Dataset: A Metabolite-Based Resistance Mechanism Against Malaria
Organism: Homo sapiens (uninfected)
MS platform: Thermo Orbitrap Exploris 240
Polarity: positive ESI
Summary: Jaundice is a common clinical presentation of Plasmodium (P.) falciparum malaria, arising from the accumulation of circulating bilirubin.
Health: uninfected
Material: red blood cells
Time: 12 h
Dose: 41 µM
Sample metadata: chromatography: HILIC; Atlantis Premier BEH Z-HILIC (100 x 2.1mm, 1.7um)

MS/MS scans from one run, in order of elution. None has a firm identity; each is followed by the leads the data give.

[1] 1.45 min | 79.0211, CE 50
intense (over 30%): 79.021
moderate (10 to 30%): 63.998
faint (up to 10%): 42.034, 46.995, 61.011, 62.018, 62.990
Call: [M+H]+ of C2H6OS, probably Dimethyl sulfoxide, C[S+](C)[O-].
Fragment ions: 61.011 C2H5S+; 62.990 CH3OS+; 79.021 precursor
Candidates for C2H6OS [M+H]+, with the chance of each: Dimethyl sulfoxide, C[S+](C)[O-] 77%; not listed 23%

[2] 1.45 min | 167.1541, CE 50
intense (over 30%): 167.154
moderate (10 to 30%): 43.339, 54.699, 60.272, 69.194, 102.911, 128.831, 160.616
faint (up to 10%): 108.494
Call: Tentative composition C10H19N2+. This scan alone may not settle the call.

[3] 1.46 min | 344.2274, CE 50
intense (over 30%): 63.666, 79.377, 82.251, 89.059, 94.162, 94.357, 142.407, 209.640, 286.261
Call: Tentative composition C14H34NO8+. This scan alone may not settle the call. Some main peaks are unassigned, so the spectrum may be mixed.

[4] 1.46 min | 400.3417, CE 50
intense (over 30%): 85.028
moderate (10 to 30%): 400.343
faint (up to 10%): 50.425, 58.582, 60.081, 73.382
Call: Composition C23H46NO4+; not identified further. Class: Fatty Acyls.
Fragment ions: 60.081 C3H10N+; 85.028 C4H5O2+; 400.343 precursor

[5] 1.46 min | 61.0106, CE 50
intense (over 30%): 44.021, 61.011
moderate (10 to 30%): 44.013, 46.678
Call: Tentative composition C2H5S+. This ion alone may not settle the call. The spectrum may be mixed.

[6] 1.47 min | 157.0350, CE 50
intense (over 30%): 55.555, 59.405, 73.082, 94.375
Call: Composition C4H13O2S2+; not identified further. This scan alone may not settle the call. Some main peaks are unassigned, so the spectrum may be mixed.

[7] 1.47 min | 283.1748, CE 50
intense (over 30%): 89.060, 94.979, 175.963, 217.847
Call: Tentative composition C12H27O7+. Some main peaks are unassigned, so the spectrum may be mixed.

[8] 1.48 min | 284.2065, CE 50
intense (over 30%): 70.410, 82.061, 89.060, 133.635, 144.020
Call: Composition C12H30NO6+; not identified further. This scan alone may not settle the call.

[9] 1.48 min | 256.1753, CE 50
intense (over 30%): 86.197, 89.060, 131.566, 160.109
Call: Tentatively pentaethylene glycol, OCCOCCOCCOCCOCCO (C10H22O6, [M+NH4]+). This ion alone may not settle the call.
Fragment ions: 89.060 C4H9O2+

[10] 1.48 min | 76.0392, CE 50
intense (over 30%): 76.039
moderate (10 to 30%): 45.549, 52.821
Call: Tentative composition C2H6NO2+. This scan alone may not settle the call.

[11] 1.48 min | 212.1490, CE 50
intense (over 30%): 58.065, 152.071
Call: Tentative composition C8H22NO5+. This scan alone may not settle the call. The spectrum may be mixed.
Fragment ions: 58.065 C3H8N+

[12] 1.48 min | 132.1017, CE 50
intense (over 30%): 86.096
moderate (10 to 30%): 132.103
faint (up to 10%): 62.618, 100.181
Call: C6H14NO2+; most likely C6H13NO2 as [M+H]+. No structure assigned. Class: Carboxylic acids and derivatives. This scan alone may not settle the call.
Fragment ions: 86.096 C5H12N+; 132.103 precursor
Candidates for C6H13NO2 [M+H]+, with the chance of each: Leucine, CC(C)CC(N)C(=O)O 17%; Isoleucine, CCC(C)C(N)C(=O)O 4%; not listed 79%

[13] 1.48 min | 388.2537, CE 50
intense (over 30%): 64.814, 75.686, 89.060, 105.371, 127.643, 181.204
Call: Composition C16H38NO9+; not identified further. This scan alone may not settle the call. Some main peaks are unassigned, so the spectrum may be mixed.

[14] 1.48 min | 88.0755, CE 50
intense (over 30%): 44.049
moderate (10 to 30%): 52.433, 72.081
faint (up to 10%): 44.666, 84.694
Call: C4H10NO+; most likely C4H9NO as [M+H]+. No structure assigned.
Fragment ions: 44.049 C2H6N+

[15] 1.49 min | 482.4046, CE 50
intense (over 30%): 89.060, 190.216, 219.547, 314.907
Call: C25H56NO7+; most likely C25H52O7 as [M+NH4]+. No structure assigned. Class: Organooxygen compounds. This scan alone may not settle the call.
Candidates for C25H52O7 [M+NH4]+, with the chance of each: CCCCCCCCCCCCCOCCOCCOCCOCCOCCOCCO 46%; CC(C)CCCCCCCCCCOCCOCCOCCOCCOCCOCCO 3%; not listed 51%

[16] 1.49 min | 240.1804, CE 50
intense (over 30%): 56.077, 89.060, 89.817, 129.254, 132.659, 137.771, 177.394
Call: Composition C10H26NO5+; not identified further. This scan alone may not settle the call. Some main peaks are unassigned, so the spectrum may be mixed.
